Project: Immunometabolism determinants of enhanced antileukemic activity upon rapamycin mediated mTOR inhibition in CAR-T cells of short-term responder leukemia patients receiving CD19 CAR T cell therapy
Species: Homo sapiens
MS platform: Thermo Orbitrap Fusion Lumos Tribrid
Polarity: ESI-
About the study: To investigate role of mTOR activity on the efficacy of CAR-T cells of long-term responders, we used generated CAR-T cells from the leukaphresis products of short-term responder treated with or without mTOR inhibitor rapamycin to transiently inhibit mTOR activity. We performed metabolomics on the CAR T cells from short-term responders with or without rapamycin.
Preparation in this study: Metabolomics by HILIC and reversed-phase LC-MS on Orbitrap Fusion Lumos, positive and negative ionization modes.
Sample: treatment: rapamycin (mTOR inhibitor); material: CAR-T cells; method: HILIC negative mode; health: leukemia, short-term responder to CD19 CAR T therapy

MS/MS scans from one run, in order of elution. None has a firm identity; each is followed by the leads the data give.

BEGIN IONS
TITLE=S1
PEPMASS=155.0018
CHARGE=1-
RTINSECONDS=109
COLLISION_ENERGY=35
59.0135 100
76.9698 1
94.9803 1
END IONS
Ion formula probably C3H7O5S-. This spectrum alone may not be enough to confirm it. Confidence 0.84.
Possible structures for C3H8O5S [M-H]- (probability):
- LLQ, O=S(=O)(O)CC(O)CO: 0.45
- 2,2-dihydroxypropane-1-sulfonic acid, CC(O)(O)CS(=O)(=O)O: 0.03
- something else: 0.52

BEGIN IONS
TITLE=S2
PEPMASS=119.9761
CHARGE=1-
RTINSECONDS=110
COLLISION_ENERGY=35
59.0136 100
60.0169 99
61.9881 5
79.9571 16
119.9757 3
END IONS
Ion formula probably C2H2NO3S-. Much of the strong signal is not assigned to this ion.

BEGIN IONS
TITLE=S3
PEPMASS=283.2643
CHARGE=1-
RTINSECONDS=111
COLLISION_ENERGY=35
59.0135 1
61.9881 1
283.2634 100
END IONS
Ion formula C18H35O2-; adduct and structure open. Confidence 1.00.

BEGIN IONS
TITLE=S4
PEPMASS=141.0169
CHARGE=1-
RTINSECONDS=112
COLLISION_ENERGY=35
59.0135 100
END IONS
Likely salt cluster ion: C4H6O4Na-. A better scan would help confirm this. Confidence 0.95.

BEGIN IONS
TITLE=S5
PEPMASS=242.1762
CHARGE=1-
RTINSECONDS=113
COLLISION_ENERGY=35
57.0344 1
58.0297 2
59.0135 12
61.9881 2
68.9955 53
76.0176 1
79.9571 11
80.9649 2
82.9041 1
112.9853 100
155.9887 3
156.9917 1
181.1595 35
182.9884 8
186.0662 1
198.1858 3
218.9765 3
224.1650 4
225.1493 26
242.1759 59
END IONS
Fragment formulas: 225.1493 C13H21O3-, 224.1650 C13H22NO2-, 181.1595 C12H21O-, 59.0135 C2H3O2-. Ion formula probably C13H24NO3-. Much of the strong signal is not assigned to this ion.

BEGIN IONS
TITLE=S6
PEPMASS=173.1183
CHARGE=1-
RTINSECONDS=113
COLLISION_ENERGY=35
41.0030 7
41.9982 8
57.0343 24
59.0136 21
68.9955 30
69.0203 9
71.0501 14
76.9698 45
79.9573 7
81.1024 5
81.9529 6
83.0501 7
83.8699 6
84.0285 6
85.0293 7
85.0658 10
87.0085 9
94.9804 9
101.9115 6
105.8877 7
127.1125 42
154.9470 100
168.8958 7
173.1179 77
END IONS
Assigned ions: 127.1125 C8H15O-, 57.0343 C3H5O-. Ion formula C9H17O3-; adduct and structure open.

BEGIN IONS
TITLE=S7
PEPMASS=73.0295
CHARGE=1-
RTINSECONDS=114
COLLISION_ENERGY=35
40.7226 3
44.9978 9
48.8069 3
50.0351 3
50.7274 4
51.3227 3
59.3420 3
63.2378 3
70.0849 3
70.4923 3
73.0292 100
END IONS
Ion formula C3H5O2-; adduct and structure open. May be an in-source fragment.

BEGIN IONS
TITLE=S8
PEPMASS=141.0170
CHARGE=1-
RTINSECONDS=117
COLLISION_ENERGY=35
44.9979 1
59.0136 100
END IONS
Likely salt cluster ion: C4H6O4Na-. Confidence 0.97.
